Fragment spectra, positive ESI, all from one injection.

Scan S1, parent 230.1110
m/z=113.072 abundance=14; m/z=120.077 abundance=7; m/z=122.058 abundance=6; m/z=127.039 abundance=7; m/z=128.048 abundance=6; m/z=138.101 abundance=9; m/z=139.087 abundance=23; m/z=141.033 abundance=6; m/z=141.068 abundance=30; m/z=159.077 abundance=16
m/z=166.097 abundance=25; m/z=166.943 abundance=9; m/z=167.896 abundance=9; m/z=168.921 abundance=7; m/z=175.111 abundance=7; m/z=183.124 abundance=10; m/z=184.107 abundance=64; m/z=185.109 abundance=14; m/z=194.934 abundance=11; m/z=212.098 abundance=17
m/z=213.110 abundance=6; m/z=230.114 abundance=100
Losses from the precursor: H2O to 212.098, CH2O2 to 184.107. Tentative composition C9H16N3O4+. This scan alone may not settle the call. (p = 0.60). Observed at 464 s.

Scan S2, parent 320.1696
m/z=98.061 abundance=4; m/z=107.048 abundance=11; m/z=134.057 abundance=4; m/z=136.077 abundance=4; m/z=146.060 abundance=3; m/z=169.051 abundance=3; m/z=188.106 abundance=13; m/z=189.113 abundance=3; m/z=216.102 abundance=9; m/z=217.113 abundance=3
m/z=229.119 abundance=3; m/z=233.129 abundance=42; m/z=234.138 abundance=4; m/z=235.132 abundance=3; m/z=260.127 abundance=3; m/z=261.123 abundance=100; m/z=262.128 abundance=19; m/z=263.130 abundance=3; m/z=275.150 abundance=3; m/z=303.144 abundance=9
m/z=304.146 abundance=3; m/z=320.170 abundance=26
Fragment formulas: 303.144 C15H19N4O3+, 261.123 C14H17N2O3+, 233.129 C13H17N2O2+, 216.102 C13H14NO2+. [M+H]+ of C15H21N5O3; a weak lead is N=C(N)NCCCC1NC(=O)C(Cc2ccc(O)cc2)NC1=O or something close to it. (p = 0.64). Observed at 373 s.
Candidates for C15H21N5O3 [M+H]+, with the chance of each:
  N=C(N)NCCCC1NC(=O)C(Cc2ccc(O)cc2)NC1=O, p=0.64
  not listed, p=0.36

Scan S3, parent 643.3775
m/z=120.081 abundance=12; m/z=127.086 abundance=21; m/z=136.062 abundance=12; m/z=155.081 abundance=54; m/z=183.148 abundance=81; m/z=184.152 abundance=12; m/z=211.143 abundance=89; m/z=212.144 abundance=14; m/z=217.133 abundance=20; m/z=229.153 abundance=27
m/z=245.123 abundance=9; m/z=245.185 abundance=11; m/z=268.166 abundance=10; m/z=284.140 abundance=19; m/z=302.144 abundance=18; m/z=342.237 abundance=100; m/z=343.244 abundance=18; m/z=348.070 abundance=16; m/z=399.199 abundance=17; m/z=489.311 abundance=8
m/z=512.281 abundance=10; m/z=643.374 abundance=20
Fragments: 229.153 C11H21N2O3+, 183.148 C10H19N2O+, 155.081 C7H11N2O2+, 127.086 C6H11N2O+. [M+H]+ of C33H50N6O7; a weak lead is CCC(C)C(NC(=O)C1CCCN1C(=O)C(Cc1ccccc1)NC(=O)C1CCCN1C(=O)CN)C(=O)NC(CC(C)C)C(=O)O or something close to it. (p = 0.50). Observed at 545 s.
Candidates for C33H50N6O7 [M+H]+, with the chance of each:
  CCC(C)C(NC(=O)C(NC(=O)C1CCCN1C(=O)C(Cc1ccccc1)NC(=O)C1CCCN1C(=O)CN)C(C)CC)C(=O)O, p=0.09
  CCC(C)C(NC(=O)C1CCCN1C(=O)C(Cc1ccccc1)NC(=O)C1CCCN1C(=O)CN)C(=O)NC(CC(C)C)C(=O)O, p=0.03
  not listed, p=0.88

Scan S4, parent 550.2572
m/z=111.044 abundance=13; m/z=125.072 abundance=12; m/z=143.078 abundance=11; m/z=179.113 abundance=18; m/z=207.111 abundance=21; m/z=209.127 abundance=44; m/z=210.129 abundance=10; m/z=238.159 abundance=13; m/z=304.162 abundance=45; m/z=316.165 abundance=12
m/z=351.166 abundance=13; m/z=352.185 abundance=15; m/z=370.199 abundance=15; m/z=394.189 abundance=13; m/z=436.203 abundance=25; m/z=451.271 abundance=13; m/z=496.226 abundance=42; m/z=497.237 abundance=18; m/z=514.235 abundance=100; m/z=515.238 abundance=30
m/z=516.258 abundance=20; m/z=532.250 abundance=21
Losses from the precursor: H2O to 532.250, 2 H2O to 514.235, 3 H2O to 496.226. Observed at 302 s.

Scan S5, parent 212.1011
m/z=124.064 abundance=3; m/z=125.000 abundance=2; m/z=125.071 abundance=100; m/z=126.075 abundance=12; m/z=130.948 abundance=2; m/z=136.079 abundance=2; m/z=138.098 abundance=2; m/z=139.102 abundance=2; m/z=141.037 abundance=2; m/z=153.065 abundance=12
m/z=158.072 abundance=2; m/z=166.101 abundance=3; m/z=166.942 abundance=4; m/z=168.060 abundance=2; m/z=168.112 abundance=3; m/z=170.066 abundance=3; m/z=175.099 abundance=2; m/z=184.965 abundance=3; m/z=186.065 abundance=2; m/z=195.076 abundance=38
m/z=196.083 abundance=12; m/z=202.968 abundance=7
Losses from the precursor: NH3 to 195.076. Ion C9H14N3O3+, likely [M+H]+ of C9H13N3O3; structure open. (p = 0.89). Observed at 355 s.
Candidates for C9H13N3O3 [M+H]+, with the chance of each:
  NC(=O)CC1NC(=O)C2CCCN2C1=O (in silico), p=0.06
  2-amino-3-(4,6-dimethyl-2-oxopyrimidin-1-yl)propanoic acid, Cc1cc(C)n(CC(N)C(=O)O)c(=O)n1, p=0.04
  not listed, p=0.90

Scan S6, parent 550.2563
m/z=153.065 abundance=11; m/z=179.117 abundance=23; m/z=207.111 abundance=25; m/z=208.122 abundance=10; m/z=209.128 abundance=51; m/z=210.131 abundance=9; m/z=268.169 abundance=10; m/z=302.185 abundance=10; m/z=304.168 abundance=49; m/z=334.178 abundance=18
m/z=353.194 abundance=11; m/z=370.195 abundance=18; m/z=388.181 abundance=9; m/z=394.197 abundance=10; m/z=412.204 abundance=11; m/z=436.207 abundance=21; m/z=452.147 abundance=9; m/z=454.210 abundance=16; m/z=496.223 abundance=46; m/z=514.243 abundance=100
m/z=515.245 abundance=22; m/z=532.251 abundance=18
Losses from the precursor: 3 H2O to 496.223, C6H12O6 to 370.195. Observed at 244 s.

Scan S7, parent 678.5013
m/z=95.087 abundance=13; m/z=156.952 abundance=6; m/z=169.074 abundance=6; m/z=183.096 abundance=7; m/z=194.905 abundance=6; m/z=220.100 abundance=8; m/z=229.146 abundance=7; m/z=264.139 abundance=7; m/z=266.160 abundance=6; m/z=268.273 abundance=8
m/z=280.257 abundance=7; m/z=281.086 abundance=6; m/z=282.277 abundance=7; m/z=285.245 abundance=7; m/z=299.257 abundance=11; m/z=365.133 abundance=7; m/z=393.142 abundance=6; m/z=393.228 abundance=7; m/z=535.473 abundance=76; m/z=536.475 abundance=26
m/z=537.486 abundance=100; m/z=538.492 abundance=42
Losses from the precursor: C2H8NO4P to 537.486. Ion C36H73NO8P+, likely [M+H]+ of C36H72NO8P; structure open. Class: Glycerophospholipids. (p = 0.75). Observed at 680 s.

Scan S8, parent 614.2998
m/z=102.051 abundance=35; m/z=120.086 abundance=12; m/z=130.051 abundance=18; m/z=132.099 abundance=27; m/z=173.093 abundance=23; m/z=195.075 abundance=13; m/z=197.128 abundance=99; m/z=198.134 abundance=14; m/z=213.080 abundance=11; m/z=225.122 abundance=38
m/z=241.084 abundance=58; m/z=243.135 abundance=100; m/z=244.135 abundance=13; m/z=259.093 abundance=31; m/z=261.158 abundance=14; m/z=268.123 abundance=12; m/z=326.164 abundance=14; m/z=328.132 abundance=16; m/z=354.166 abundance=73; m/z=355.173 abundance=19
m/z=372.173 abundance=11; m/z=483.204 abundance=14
Tentative composition C27H44N5O11+. This scan alone may not settle the call. (p = 0.78). Observed at 587 s.

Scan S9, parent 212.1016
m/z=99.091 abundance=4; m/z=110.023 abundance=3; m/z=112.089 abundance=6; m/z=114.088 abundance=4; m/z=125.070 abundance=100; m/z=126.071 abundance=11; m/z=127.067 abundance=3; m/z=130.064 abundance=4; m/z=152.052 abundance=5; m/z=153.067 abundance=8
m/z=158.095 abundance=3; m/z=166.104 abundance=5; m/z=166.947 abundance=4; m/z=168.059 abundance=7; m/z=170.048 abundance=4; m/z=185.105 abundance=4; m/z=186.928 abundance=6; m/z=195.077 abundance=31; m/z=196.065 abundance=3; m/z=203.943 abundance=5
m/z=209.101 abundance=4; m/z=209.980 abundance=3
Peaks explained: 195.077 C9H11N2O3+, 125.070 C6H9N2O+. Ion C9H14N3O3+, likely [M+H]+ of C9H13N3O3; structure open. Class: Carboxylic acids and derivatives. (p = 0.87). Observed at 353 s.
Candidates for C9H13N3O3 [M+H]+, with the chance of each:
  NC(=O)CC1NC(=O)C2CCCN2C1=O (in silico), p=0.06
  2-amino-3-(4,6-dimethyl-2-oxopyrimidin-1-yl)propanoic acid, Cc1cc(C)n(CC(N)C(=O)O)c(=O)n1, p=0.04
  not listed, p=0.90

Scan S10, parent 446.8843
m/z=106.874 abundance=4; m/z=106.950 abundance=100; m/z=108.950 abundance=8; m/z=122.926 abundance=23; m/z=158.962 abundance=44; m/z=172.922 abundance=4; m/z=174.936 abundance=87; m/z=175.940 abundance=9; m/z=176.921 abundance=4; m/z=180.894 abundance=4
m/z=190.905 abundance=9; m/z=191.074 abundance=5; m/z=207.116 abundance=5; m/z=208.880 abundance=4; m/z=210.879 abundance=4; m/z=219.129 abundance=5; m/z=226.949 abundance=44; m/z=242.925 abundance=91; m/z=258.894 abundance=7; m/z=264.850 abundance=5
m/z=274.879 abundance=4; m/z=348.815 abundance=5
Reads as inorganic or metal-containing ion. (p = 0.80). Observed at 74 s.

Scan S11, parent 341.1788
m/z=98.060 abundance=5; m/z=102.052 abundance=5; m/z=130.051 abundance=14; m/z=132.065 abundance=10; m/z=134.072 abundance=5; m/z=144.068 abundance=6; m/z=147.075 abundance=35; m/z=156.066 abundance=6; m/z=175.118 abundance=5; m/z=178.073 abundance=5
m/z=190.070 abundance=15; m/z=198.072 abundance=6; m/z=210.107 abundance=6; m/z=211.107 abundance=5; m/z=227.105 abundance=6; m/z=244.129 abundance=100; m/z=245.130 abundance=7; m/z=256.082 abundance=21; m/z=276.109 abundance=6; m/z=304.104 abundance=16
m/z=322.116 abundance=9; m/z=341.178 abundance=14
Small ions: 147.075 C5H11N2O3+, 132.065 C5H10NO3+. Observed at 164 s.

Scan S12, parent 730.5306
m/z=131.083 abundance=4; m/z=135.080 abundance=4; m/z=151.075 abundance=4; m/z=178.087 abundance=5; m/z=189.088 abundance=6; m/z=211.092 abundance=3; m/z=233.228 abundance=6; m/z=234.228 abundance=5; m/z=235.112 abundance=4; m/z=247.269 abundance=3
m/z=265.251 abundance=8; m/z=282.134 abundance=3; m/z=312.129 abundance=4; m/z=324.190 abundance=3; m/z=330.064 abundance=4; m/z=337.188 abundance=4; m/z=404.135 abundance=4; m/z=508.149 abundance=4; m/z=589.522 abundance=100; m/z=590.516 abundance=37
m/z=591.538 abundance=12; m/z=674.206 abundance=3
Tentative composition C40H77NO8P+. (p = 0.58). Observed at 643 s.

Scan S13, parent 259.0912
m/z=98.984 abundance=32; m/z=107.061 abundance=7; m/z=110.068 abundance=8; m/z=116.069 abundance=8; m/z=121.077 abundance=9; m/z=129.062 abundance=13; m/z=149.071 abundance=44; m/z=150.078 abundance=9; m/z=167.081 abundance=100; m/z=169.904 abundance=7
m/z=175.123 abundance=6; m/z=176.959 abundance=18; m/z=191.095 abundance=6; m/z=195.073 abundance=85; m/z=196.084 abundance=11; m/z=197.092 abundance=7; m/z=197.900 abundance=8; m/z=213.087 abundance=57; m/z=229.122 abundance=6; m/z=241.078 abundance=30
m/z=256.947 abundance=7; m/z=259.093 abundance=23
Losses from the precursor: H2O to 241.078, CH2O2 to 213.087. Assigned ions: 213.087 C9H13N2O4+, 167.081 C8H11N2O2+, 150.078 C5H12NO4+, 149.071 C8H9N2O+, 121.077 C7H9N2+, 116.069 C5H10NO2+. Tentative composition C10H15N2O6+. Class: Carboxylic acids and derivatives. (p = 0.63). Observed at 252 s.

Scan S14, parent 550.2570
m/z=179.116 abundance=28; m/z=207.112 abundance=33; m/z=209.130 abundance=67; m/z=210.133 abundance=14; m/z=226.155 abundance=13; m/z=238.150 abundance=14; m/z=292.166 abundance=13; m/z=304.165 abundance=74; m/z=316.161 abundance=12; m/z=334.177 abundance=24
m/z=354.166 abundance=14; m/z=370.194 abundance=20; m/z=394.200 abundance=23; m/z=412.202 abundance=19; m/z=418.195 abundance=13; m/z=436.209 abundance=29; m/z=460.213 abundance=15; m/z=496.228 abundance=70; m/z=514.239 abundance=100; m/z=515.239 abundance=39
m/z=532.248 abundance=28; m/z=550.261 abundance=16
Losses from the precursor: H2O to 532.248, 2 H2O to 514.239, 3 H2O to 496.228, C6H12O6 to 370.194. Ranked ion formulas (unconfirmed): C28H41NO8P+ (100% of fragment height); C30H36N3O7+ (100% of fragment height). Top candidate: [M+H]+ of C28H40NO8P. Observed at 245 s.

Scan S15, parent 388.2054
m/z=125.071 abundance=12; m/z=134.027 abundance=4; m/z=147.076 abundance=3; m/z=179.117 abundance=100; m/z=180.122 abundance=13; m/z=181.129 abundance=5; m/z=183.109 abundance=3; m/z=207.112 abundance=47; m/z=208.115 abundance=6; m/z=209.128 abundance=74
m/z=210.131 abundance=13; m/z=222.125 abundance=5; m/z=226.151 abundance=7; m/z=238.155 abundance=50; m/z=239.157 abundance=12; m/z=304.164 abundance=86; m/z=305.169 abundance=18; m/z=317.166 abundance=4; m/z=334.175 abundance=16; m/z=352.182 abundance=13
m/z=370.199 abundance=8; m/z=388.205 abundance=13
Losses from the precursor: 2 H2O to 352.182, 3 H2O to 334.175. Observed at 293 s.

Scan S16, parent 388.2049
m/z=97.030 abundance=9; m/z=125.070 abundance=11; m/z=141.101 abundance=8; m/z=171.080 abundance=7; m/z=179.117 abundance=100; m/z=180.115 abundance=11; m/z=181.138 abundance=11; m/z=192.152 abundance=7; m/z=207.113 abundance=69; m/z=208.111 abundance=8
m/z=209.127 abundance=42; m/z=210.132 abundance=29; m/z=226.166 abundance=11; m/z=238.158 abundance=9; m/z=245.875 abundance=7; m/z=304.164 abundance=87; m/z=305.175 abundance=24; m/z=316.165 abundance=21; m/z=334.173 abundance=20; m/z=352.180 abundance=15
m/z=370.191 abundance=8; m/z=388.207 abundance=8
Losses from the precursor: 2 H2O to 352.180, 3 H2O to 334.173. Observed at 283 s.

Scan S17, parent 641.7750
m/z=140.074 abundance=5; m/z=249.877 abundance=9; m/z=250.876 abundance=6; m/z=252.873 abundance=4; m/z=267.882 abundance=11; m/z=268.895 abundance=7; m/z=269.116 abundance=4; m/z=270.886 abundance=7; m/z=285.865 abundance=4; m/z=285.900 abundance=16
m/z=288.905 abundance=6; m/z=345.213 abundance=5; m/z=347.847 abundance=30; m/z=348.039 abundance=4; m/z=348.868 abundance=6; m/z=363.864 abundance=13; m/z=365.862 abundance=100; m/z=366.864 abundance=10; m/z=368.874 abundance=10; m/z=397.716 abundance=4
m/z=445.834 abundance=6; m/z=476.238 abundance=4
Reads as inorganic or metal-containing ion. This scan alone may not settle the call. (p = 0.78). Observed at 262 s.

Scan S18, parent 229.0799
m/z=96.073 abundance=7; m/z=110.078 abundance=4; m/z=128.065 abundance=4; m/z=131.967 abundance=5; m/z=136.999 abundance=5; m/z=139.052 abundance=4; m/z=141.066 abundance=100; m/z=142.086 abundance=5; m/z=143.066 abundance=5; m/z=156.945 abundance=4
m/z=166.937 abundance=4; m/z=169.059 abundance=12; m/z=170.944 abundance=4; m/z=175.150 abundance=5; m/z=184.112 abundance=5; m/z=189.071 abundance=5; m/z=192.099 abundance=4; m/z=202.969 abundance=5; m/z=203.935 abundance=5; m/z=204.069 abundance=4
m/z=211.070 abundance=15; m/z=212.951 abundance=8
Losses from the precursor: H2O to 211.070, C2H4O2 to 169.059. Ranked ion formulas (unconfirmed): C9H13N2O5+ (29% of fragment height). Observed at 221 s.

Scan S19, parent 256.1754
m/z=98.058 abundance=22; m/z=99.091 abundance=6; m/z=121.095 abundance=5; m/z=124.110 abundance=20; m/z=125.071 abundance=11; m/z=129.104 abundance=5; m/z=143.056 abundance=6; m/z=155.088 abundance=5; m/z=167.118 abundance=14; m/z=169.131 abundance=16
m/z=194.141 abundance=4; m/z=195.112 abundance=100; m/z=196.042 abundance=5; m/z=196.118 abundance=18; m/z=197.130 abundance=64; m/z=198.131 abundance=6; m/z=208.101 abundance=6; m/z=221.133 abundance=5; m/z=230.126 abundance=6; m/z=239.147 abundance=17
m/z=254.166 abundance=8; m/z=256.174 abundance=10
Losses from the precursor: NH3 to 239.147. Fragments: 197.130 C10H17N2O2+, 195.112 C10H15N2O2+, 167.118 C9H15N2O+, 125.071 C6H9N2O+, 124.110 C8H14N+, 99.091 C5H11N2+. Tentative composition C11H22N5O2+. (p = 0.67). Observed at 461 s.
Candidates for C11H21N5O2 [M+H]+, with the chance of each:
  CC(C)C1NC(=O)C(CCCNC(=N)N)NC1=O (in silico), p=0.16
  not listed, p=0.84

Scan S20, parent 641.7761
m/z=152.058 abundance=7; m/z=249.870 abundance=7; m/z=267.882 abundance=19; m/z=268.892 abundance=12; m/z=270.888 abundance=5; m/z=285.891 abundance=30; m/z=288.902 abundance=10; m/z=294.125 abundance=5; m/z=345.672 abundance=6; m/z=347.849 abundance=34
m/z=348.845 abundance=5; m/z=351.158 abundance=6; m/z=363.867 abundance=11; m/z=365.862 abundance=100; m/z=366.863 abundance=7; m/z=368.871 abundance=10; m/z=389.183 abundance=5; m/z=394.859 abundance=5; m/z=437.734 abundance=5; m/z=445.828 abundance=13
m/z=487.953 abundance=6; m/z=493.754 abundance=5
Reads as inorganic or metal-containing ion. (p = 0.80). Observed at 260 s.

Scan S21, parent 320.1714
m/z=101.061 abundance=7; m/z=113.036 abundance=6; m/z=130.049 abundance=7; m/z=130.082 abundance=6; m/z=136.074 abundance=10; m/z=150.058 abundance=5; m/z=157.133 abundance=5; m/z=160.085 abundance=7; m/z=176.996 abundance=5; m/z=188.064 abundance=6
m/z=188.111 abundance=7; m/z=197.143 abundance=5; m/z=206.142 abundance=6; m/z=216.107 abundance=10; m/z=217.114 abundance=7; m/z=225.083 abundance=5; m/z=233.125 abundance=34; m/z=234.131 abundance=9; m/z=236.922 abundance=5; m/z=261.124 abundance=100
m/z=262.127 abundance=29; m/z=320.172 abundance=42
[M+H]+ of C15H21N5O3; a weak lead is N=C(N)NCCCC1NC(=O)C(Cc2ccc(O)cc2)NC1=O or something close to it. This scan alone may not settle the call. (p = 0.62). Observed at 370 s.
Candidates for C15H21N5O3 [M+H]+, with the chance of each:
  N=C(N)NCCCC1NC(=O)C(Cc2ccc(O)cc2)NC1=O, p=0.62
  not listed, p=0.38

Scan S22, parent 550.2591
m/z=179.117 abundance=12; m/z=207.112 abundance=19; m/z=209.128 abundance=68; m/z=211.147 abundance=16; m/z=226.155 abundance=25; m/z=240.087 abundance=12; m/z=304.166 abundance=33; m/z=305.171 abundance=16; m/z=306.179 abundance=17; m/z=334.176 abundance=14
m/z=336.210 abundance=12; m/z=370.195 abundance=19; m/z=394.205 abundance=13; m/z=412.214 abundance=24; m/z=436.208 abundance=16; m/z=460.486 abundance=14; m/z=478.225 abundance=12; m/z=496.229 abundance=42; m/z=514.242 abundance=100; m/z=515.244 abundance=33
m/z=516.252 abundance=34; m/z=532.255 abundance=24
Losses from the precursor: 2 H2O to 514.242, 3 H2O to 496.229, C6H12O6 to 370.195, C12H20O10 to 226.155. Ranked ion formulas (unconfirmed): C35H36NO5+ (91% of fragment height). Observed at 336 s.

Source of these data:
Source given for the study: Colostethus panamansis
Mass spectrometer: maXis
Run details: extract: ethyl acetate; medium: R2A broth; setting: ventral skin
Data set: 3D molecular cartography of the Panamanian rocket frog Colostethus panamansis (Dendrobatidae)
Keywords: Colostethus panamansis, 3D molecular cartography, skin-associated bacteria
